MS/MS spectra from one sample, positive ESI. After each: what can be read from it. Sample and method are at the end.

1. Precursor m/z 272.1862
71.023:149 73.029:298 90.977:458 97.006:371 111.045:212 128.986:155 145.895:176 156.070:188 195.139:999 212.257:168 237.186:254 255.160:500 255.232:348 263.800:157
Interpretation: Ion formula probably C14H26NO4+. The call may need more than this one scan. The spectrum may be mixed. Retention time: 34.4 min. Collision energy 27.5.

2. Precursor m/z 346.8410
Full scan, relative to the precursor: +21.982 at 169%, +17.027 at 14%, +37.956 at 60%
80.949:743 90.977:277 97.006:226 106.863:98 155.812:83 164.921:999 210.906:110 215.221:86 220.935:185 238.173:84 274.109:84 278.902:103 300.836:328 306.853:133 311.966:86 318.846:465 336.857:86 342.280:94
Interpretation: Reads as inorganic or metal-containing ion. Retention time: 34.4 min. Collision energy 27.5.

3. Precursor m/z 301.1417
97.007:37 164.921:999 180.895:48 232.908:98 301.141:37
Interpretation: Composition C16H22NaO4+; not identified further. This ion alone may not settle the call. Much of the strong signal is not assigned to this ion. The spectrum may be mixed. Retention time: 34.4 min. Collision energy 27.5.

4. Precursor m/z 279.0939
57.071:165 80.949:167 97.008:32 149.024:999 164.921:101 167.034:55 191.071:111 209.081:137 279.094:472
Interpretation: Ion formula probably C18H16OP+. Much of the strong signal is not assigned to this ion. The spectrum may be mixed. Retention time: 34.5 min. Collision energy 27.5.

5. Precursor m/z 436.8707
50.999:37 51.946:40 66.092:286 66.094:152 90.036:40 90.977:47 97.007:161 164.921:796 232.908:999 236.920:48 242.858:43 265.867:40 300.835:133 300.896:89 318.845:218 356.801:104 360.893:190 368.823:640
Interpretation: Reads as inorganic or metal-containing ion. The spectrum may be mixed. Retention time: 34.4 min. Collision energy 27.5.

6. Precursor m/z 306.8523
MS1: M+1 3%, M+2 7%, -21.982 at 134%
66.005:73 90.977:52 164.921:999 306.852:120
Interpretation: Reads as inorganic or metal-containing ion. Retention time: 34.4 min. Collision energy 27.5.

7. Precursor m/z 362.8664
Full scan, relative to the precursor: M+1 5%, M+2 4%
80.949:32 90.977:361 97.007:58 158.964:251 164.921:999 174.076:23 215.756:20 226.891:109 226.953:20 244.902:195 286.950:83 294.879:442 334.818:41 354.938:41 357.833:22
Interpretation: Reads as inorganic or metal-containing ion. Retention time: 34.4 min. Collision energy 27.5.

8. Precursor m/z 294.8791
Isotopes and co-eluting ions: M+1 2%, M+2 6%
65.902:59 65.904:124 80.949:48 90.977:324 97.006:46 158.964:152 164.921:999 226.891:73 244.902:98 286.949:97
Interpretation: Reads as inorganic or metal-containing ion. Retention time: 34.4 min. Collision energy 27.5.

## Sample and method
Source: Homo sapiens
Instrument: Thermo Q Exactive Orbitrap
Preparation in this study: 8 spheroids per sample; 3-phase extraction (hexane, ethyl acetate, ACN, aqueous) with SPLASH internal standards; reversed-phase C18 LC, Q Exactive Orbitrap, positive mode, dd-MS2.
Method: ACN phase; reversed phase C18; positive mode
Time: day 0
Material: Adipocyte spheroids
Extract: ACN phase
Treatment: adipogenic differentiation cocktail
Strain: TERT-hWA
Data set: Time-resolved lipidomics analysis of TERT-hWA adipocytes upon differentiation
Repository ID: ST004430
